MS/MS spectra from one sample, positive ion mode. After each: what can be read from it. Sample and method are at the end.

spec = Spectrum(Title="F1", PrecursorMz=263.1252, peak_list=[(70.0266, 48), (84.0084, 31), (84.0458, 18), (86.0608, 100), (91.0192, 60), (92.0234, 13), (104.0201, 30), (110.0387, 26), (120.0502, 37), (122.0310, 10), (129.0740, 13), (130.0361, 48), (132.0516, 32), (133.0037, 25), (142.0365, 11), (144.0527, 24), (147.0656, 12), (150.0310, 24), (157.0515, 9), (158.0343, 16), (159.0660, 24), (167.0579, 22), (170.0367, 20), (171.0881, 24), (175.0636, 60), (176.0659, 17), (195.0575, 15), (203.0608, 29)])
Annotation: Small ions: 147.0656 C6H11O4+, 84.0084 C3H2NO2+. No confident formula. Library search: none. RT 61 s.

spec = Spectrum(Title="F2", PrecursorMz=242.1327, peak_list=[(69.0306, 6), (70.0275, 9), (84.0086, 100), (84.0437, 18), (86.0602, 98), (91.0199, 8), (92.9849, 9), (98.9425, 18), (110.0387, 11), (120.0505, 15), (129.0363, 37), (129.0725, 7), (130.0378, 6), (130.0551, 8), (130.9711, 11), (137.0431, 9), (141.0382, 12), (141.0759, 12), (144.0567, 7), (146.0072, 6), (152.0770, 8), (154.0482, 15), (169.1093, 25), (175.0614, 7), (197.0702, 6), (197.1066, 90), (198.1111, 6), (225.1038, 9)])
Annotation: Small ions: 86.0602 C4H8NO+. No confident formula. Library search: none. RT 67 s.

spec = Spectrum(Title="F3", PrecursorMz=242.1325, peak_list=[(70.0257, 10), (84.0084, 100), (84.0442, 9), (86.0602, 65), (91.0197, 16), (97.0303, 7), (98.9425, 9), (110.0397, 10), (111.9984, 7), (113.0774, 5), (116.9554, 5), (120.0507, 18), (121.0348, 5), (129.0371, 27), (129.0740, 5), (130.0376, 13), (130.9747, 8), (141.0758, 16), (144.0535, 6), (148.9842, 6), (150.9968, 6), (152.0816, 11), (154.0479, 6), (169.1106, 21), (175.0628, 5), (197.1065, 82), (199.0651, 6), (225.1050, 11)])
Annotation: Losses from the precursor: NH3 to 225.1050. Small ions: 152.0816 C7H10N3O+, 86.0602 C4H8NO+, 84.0442 C4H6NO+. No confident formula. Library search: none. RT 70 s.

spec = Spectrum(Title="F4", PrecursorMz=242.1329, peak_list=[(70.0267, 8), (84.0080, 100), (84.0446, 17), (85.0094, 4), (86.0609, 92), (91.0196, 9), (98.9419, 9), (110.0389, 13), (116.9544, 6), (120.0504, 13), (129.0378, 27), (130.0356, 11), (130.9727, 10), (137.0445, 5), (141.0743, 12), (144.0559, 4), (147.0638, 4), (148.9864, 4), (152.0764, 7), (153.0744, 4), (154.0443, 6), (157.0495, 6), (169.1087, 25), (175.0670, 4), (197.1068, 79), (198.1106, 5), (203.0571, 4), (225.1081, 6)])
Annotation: Small ions: 84.0446 C4H6NO+. Commonly read as 84.0446 (glutamate or glutamine fragment), though other structures fit. No confident formula. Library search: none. RT 71 s.

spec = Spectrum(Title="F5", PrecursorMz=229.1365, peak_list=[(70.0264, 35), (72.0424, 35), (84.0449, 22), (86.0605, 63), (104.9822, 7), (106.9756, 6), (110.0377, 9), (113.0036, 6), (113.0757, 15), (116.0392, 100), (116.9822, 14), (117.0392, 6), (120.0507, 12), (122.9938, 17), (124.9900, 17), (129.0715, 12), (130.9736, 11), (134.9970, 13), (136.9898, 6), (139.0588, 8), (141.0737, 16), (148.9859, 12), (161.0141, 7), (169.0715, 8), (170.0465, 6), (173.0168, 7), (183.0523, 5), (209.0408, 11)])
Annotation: Small ions: 86.0605 C4H8NO+, 84.0449 C4H6NO+. Commonly read as 84.0449 (glutamate or glutamine fragment), though other structures fit. No confident formula. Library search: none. RT 65 s.

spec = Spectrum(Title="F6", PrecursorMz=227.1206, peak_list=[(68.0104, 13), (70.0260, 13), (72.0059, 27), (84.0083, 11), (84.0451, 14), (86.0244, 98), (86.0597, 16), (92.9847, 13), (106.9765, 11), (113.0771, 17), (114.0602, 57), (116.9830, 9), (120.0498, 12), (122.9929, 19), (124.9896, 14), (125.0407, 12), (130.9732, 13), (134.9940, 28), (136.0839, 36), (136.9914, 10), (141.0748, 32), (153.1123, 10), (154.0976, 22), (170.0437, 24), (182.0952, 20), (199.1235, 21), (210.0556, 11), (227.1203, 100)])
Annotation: Small ions: 86.0597 C4H8NO+. No confident formula. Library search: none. RT 80 s.

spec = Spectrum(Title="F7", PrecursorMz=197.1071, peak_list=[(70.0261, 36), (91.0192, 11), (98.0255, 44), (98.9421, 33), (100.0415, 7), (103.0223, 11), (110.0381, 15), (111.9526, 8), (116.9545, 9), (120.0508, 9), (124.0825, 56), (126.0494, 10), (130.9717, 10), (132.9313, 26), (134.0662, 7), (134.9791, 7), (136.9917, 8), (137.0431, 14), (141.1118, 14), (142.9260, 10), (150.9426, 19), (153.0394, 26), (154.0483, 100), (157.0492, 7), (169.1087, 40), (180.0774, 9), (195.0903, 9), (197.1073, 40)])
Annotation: No confident formula. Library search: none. RT 72 s.

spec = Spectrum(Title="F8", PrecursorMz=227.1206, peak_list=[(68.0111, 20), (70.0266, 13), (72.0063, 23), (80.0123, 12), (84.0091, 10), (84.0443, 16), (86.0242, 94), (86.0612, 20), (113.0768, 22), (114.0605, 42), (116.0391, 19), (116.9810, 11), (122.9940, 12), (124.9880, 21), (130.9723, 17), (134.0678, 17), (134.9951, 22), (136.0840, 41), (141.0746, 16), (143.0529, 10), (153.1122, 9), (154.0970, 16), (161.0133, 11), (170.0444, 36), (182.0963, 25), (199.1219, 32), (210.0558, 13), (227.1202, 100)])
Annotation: Small ions: 84.0443 C4H6NO+. Commonly read as 84.0443 (glutamate or glutamine fragment), though other structures fit. No confident formula. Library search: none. RT 74 s.

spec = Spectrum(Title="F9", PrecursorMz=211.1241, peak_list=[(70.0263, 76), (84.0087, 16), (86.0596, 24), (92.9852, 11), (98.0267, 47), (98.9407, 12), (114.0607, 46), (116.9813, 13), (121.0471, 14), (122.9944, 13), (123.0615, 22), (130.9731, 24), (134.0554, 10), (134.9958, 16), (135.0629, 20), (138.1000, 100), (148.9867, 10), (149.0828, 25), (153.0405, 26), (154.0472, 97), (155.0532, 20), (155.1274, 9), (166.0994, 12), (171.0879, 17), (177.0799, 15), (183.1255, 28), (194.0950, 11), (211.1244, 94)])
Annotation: No confident formula. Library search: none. RT 64 s.

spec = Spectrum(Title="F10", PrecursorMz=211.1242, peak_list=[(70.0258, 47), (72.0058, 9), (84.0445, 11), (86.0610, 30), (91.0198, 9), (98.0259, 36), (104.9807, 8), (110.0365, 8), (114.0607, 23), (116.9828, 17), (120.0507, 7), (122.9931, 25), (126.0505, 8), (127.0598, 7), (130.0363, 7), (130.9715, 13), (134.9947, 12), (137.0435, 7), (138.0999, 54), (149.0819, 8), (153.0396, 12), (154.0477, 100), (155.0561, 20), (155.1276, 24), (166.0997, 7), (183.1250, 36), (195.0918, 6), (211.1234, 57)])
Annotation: No confident formula. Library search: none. RT 70 s.

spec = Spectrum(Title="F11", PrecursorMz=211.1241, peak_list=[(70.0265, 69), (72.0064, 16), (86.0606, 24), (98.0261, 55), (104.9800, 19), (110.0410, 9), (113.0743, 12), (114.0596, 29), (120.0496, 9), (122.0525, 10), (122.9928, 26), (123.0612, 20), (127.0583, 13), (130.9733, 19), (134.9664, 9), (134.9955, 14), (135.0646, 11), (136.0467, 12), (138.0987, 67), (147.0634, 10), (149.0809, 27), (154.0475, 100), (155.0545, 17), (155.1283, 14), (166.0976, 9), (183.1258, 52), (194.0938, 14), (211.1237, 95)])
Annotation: No confident formula. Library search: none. RT 66 s.

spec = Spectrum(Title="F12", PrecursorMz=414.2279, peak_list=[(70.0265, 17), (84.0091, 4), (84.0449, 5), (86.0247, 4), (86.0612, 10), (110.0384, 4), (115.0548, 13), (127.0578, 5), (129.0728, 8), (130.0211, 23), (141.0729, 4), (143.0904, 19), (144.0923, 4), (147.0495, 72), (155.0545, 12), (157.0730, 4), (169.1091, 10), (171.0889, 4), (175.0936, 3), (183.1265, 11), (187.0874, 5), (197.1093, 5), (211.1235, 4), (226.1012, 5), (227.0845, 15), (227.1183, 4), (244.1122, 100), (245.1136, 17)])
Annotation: Reads as magnesium adduct ion (MgC18H36N3O4S+). RT 73 s.

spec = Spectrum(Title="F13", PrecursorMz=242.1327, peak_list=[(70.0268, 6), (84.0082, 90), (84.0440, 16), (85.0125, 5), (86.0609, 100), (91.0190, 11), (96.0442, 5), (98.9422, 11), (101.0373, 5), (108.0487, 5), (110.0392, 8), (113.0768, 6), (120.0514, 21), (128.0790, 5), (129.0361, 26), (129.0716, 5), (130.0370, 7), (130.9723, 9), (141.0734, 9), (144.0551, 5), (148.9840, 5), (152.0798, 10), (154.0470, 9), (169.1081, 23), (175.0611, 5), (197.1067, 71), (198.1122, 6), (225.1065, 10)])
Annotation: Small ions: 96.0442 C5H6NO+, 84.0440 C4H6NO+. Commonly read as 84.0440 (glutamate or glutamine fragment), though other structures fit. No confident formula. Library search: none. RT 68 s.

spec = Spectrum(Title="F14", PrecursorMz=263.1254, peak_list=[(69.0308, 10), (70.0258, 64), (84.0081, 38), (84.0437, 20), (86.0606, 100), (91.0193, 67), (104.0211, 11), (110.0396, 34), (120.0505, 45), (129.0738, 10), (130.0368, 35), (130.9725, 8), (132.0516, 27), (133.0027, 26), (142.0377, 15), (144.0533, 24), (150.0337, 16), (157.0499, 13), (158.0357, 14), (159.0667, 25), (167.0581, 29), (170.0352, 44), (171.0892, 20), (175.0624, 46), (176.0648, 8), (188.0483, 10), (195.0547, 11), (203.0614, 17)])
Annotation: Small ions: 159.0667 C8H7N4+, 157.0499 C7H9O4+, 84.0081 C3H2NO2+. No confident formula. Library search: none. RT 63 s.

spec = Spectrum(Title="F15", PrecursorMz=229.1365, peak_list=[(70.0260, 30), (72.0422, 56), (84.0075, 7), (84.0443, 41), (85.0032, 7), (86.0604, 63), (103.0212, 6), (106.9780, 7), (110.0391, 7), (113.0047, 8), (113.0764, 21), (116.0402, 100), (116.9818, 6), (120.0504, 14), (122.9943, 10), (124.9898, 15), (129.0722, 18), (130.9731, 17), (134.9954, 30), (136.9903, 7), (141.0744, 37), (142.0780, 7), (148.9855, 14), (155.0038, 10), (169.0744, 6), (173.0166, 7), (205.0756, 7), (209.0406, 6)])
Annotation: Small ions: 86.0604 C4H8NO+, 84.0443 C4H6NO+. Commonly read as 84.0443 (glutamate or glutamine fragment), though other structures fit. No confident formula. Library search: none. RT 63 s.

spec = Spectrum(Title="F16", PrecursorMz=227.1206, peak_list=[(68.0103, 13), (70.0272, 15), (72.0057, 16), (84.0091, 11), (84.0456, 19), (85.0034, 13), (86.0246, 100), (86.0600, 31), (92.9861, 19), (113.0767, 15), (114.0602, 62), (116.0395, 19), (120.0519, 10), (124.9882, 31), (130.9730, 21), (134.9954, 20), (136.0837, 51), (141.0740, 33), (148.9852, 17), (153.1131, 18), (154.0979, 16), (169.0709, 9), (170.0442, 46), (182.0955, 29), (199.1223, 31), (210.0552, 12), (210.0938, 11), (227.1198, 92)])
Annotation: Losses from the precursor: NH3 to 210.0938. Small ions: 153.1131 C7H13N4+, 86.0600 C4H8NO+. No confident formula. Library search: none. RT 76 s.

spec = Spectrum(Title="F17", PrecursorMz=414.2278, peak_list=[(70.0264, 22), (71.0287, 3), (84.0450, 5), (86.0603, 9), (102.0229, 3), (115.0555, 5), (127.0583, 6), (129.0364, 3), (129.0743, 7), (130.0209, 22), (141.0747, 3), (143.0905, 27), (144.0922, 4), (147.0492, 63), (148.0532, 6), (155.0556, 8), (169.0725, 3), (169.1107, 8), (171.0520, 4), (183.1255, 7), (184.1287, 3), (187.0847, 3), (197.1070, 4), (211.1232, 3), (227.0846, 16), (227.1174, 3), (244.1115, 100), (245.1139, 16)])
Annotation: Reads as magnesium adduct ion (MgC18H36N3O4S+). RT 76 s.

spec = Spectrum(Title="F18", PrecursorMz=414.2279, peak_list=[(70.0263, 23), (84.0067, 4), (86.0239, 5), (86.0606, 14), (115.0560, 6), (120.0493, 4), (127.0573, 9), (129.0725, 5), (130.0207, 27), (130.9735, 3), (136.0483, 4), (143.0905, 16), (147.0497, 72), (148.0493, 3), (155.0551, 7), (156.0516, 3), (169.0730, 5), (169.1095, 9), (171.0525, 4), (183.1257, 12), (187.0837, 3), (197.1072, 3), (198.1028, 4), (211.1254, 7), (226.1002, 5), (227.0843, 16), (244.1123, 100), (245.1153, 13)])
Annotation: Reads as magnesium adduct ion (MgC18H36N3O4S+). RT 79 s.

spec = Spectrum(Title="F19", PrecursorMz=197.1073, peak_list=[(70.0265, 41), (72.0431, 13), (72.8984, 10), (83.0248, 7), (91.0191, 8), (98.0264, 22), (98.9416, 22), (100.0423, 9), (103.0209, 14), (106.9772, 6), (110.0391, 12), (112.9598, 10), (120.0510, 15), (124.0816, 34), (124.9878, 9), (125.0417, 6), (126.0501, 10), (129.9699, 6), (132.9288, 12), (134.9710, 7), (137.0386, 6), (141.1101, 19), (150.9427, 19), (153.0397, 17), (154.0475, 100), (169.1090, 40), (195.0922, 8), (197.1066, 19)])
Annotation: No confident formula. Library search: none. RT 75 s.

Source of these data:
Organism listed for the study: Skin microbe isolates
MS platform: impact HD
Extract: SPE HLB, 100% MeOH elution
Material: culture extract of skin isolate
Medium: TSB
Setting: human skin isolate
Dataset: Human Skin Microbiome Isolates
Accession: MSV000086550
